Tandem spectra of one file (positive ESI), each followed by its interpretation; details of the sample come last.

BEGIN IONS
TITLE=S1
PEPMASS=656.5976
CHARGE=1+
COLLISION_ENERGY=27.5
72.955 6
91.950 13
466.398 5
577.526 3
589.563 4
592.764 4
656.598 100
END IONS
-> Reads as inorganic or metal-containing ion. It comes off at 15.9 min.

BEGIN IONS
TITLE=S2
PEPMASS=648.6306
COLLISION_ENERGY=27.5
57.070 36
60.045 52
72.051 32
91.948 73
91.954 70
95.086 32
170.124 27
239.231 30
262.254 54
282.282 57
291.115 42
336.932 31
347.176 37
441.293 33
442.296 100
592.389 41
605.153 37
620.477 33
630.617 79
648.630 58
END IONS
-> Tentative composition C42H82NO3+. This scan alone may not settle the call. The spectrum may be mixed. It comes off at 15.8 min.

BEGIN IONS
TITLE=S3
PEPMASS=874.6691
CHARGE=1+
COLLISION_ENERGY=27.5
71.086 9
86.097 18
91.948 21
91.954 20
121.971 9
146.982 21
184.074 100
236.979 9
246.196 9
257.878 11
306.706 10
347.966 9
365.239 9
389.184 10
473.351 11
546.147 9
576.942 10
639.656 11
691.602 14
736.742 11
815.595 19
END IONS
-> Likely the lipid PC O-44:7 (C52H92NO7P, [M+H]+). This scan alone may not settle the call. It comes off at 15.9 min.
Fragment ions: m/z 815.595 C49H84O7P+ (C3H9N lost); m/z 184.074 C5H15NO4P+; m/z 86.097 C5H12N+; m/z 71.086 C5H11+

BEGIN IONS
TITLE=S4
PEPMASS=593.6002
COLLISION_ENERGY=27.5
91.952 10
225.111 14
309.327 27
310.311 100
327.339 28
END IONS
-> Likely CCCCCCCCCCCCCCCCCC(=O)NCCNC(=O)CCCCCCCCCCCCCCCCC or a close isomer (C38H76N2O2, [M+H]+). Class: Fatty Acyls. It comes off at 15.8 min.
Fragment ions: m/z 327.339 C20H43N2O+; m/z 310.311 C20H40NO+; m/z 309.327 C20H41N2+
Chance of each structure for C38H76N2O2 [M+H]+: CCCCCCCCCCCCCCCCCC(=O)NCCNC(=O)CCCCCCCCCCCCCCCCC 73%; something else 27%

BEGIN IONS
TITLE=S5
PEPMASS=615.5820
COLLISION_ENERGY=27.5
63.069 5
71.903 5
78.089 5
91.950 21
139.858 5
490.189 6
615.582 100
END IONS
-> The ion is C38H76N2NaO2+. Another ion of the same compound would help confirm this. It comes off at 15.8 min.

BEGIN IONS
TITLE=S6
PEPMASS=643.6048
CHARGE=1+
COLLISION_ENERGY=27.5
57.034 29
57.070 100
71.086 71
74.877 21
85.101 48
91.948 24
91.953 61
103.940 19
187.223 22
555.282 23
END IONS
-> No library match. No confident formula. Fragments with one fitting formula: 85.101 C6H13+, 71.086 C5H11+, 57.070 C4H9+, 57.034 C3H5O+. It comes off at 15.8 min.

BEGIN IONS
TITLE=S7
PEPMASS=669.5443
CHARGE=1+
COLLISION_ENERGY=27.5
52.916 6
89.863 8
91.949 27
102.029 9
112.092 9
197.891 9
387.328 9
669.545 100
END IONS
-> Reads as inorganic or metal-containing ion. It comes off at 15.9 min.

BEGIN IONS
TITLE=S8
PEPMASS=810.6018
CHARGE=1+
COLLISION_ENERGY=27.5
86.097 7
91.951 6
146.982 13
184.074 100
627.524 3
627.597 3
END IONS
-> Likely formula C46H84NO8P ([M+H]+, ion C46H85NO8P+). Class: Glycerophospholipids. It comes off at 15.9 min.
Fragment ions: m/z 184.074 C5H15NO4P+; m/z 86.097 C5H12N+

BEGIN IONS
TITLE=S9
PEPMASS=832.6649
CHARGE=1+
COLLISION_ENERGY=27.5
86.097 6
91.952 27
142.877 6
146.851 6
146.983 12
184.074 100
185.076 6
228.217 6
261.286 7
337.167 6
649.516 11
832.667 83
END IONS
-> Likely the lipid PC 39:1 (C47H92NO8P, [M+H]+). The selected precursor is its M+2 isotope peak. It comes off at 15.9 min.

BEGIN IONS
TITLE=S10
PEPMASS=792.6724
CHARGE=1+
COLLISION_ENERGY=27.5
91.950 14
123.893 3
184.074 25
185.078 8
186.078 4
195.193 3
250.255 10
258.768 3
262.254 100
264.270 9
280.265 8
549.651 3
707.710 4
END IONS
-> Likely the lipid HexCer 42:2;O2 (C48H91NO8, [M+H-H2O]+). It comes off at 15.8 min.
Fragment ions: m/z 280.265 C18H34NO+; m/z 264.270 C18H34N+; m/z 262.254 C18H32N+; m/z 250.255 C17H32N+

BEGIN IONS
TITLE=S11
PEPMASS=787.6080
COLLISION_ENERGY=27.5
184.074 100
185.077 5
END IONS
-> The ion is C44H85NO8P+. Class: Glycerophospholipids. The selected precursor is its M+1 isotope peak. The spectrum may be mixed. It comes off at 15.9 min.

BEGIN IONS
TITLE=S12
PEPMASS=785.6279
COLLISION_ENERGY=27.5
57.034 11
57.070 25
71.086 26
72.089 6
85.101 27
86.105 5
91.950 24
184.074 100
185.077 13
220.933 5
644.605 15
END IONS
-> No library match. No confident formula. Fragments with one fitting formula: 85.101 C6H13+, 71.086 C5H11+, 57.070 C4H9+, 57.034 C3H5O+. It comes off at 15.8 min.

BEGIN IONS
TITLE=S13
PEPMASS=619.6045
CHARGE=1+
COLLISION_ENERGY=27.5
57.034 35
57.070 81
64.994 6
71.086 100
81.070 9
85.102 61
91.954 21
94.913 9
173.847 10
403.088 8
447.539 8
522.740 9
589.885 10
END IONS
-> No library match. Ranked ion formulas (unconfirmed): C41H79O3+ 0.40. Fragments with one fitting formula: 85.102 C6H13+, 81.070 C6H9+, 71.086 C5H11+, 57.070 C4H9+, 57.034 C3H5O+. It comes off at 15.9 min.

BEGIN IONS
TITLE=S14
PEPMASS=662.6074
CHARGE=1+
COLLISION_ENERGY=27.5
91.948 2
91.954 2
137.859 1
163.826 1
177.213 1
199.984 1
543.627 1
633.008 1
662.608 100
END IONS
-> The ion is C40H81NNaO4+. Another ion of the same compound would help confirm this. It comes off at 15.9 min.

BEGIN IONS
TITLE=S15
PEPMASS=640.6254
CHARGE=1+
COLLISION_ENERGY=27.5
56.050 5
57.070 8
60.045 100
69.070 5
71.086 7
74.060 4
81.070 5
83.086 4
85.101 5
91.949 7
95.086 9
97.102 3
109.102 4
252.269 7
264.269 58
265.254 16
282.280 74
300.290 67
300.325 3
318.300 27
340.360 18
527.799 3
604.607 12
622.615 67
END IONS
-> Tentatively the lipid Cer 40:0;O3 (C40H81NO4, [M+H]+). It comes off at 15.9 min.
Fragment ions: m/z 622.615 C40H80NO3+ (H2O lost); m/z 604.607 C40H78NO2+ (2 H2O lost); m/z 340.360 C22H46NO+; m/z 318.300 C18H40NO3+; m/z 300.290 C18H38NO2+; m/z 282.280 C18H36NO+; m/z 265.254 C18H33O+; m/z 264.269 C18H34N+; m/z 252.269 C17H34N+; m/z 109.102 C8H13+; m/z 95.086 C7H11+; m/z 85.101 C6H13+; m/z 83.086 C6H11+; m/z 81.070 C6H9+; m/z 71.086 C5H11+; m/z 69.070 C5H9+; m/z 60.045 C2H6NO+; m/z 57.070 C4H9+; m/z 56.050 C3H6N+

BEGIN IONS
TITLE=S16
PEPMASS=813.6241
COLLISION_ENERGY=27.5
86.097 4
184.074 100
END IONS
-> Tentatively the lipid PC 38:3 (C46H86NO8P, [M+H]+). The selected precursor is its M+1 isotope peak. The spectrum may be mixed. It comes off at 15.9 min.

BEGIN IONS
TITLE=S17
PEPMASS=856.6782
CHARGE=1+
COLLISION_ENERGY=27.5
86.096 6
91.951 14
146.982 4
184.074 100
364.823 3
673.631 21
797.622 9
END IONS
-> Likely formula C49H94NO8P ([M+H]+, ion C49H95NO8P+). It comes off at 15.9 min.
Fragment ions: m/z 184.074 C5H15NO4P+; m/z 86.096 C5H12N+

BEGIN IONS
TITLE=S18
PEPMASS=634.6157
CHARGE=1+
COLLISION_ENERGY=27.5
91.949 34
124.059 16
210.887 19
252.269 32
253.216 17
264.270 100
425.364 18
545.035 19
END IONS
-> Tentative composition C41H80NO3+. Another ion of the same compound would help confirm this. It comes off at 15.9 min.
Fragment ions: m/z 264.270 C18H34N+; m/z 253.216 C16H29O2+; m/z 252.269 C17H34N+

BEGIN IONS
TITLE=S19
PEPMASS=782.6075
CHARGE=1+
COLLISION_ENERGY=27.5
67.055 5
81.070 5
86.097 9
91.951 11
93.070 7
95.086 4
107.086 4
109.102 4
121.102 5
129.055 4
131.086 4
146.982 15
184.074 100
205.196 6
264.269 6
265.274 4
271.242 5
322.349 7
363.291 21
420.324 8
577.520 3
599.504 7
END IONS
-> Tentative composition C45H85NO7P+. It comes off at 15.9 min.
Fragment ions: m/z 599.504 C39H67O4+; m/z 363.291 C23H39O3+; m/z 322.349 C22H44N+; m/z 271.242 C20H31+; m/z 264.269 C18H34N+; m/z 205.196 C15H25+; m/z 184.074 C5H15NO4P+; m/z 121.102 C9H13+; m/z 107.086 C8H11+; m/z 95.086 C7H11+; m/z 93.070 C7H9+; m/z 86.097 C5H12N+; m/z 81.070 C6H9+; m/z 67.055 C5H7+

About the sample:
Species: Mus musculus
MS platform: Thermo Q Exactive Orbitrap
Treatment: dimethyl fumarate
Material: blood plasma
Medium: linoleic acid-enriched diet
Run details: chromatography: Reversed phase; Thermo Acclaim C30 (150 x 2.1mm,3um); sample source: Plasma; diet: LA
Title: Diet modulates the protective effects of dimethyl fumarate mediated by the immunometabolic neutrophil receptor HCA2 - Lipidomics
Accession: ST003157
